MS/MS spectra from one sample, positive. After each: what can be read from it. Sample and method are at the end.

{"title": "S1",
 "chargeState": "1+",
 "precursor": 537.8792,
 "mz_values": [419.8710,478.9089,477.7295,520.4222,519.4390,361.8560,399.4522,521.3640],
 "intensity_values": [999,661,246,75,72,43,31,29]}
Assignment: Reads as inorganic or metal-containing ion. Confidence 0.80. It comes off at 1774 s.

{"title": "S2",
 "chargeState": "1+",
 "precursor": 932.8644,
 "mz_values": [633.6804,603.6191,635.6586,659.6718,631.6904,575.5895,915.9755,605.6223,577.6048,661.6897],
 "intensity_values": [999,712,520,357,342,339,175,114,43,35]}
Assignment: Tentative composition C59H114NO6+. Confidence 0.77. It comes off at 1777 s.

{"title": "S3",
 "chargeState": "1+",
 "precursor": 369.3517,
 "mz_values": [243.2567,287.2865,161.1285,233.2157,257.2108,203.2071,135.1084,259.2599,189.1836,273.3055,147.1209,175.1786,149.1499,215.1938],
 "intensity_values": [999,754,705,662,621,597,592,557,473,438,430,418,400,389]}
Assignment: Composition C27H45+; not identified further. This scan alone may not settle the call. Some main peaks are unassigned, so the spectrum may be mixed. It comes off at 1777 s.

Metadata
MS platform: LTQ Velos ETD
This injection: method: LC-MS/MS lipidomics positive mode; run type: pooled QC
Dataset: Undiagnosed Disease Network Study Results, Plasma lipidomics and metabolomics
